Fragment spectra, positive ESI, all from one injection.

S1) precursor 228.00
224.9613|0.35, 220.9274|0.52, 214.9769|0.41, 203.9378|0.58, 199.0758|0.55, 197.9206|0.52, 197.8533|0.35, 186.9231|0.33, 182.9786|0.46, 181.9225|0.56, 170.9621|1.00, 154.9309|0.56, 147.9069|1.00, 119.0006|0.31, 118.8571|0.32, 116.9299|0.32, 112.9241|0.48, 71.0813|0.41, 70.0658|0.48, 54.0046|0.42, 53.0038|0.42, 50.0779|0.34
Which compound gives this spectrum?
Formula: undetermined. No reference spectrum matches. Observed at 0.1 min. Collision energy 15.

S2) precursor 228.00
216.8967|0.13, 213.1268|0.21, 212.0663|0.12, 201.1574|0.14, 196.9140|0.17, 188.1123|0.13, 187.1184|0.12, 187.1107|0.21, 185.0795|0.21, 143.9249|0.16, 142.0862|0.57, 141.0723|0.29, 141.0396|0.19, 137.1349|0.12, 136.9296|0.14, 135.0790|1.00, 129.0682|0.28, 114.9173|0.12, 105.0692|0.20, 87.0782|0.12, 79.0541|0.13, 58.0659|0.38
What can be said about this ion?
Formula: undetermined. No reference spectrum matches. Observed at 9.9 min. Collision energy 15.

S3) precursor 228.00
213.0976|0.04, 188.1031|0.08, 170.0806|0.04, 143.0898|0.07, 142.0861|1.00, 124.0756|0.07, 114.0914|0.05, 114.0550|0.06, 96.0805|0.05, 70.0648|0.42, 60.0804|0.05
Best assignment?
Formula: undetermined. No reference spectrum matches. Observed at 1.6 min. Collision energy 15.

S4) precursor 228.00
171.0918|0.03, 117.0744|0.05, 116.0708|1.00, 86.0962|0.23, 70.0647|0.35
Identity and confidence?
Formula: undetermined. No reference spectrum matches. Observed at 5.4 min. Collision energy 15.

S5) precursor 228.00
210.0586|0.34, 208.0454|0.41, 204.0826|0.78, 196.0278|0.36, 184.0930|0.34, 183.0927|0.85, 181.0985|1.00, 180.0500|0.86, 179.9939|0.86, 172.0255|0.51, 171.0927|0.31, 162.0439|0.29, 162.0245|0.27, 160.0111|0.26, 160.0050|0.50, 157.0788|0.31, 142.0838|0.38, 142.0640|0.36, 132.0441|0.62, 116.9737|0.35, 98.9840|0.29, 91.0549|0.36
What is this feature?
Formula: undetermined. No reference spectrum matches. Observed at 6.4 min. Collision energy 15.

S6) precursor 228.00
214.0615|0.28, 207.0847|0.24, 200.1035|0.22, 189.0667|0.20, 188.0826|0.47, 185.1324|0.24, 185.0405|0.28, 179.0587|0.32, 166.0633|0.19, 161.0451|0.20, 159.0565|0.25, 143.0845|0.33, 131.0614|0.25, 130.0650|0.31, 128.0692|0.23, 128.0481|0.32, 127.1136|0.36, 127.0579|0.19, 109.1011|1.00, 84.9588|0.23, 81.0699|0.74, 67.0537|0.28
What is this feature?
Formula: undetermined. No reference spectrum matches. Observed at 7.4 min. Collision energy 15.

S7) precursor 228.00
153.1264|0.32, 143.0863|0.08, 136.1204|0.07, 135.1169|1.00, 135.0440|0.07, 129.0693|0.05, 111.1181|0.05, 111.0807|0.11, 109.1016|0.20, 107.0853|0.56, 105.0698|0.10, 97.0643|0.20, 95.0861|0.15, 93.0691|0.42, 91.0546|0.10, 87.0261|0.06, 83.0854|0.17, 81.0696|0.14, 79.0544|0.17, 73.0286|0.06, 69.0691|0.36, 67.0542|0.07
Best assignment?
Formula: undetermined. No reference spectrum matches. Observed at 8.6 min. Collision energy 15.

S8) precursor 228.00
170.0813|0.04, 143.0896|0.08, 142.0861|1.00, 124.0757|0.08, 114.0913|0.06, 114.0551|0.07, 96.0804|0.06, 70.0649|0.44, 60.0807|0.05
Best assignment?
Formula: undetermined. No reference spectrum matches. Observed at 2.7 min. Collision energy 15.

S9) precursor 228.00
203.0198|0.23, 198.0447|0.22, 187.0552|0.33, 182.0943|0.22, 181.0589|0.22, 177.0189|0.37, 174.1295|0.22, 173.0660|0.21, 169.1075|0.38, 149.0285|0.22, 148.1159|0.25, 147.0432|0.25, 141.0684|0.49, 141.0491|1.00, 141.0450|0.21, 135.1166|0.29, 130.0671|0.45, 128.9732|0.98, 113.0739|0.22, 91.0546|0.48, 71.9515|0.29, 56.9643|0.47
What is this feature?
Formula: undetermined. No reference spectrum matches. Observed at 6.8 min. Collision energy 15.

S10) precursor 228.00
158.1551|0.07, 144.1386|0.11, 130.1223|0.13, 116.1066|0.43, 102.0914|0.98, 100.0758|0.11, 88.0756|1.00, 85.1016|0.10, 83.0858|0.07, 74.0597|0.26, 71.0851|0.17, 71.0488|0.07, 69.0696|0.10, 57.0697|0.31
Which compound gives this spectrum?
Formula: undetermined. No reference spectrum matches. Observed at 12.4 min. Collision energy 15.

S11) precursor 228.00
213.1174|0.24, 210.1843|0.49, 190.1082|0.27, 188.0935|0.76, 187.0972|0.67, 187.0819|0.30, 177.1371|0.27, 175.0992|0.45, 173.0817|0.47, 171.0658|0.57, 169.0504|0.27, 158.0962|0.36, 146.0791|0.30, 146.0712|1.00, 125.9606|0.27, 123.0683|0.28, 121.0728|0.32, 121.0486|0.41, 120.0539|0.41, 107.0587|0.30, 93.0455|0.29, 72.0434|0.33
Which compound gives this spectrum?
Formula: undetermined. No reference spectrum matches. Observed at 13.0 min. Collision energy 15.

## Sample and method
Acquired on: Waters SYNAPT G2-S
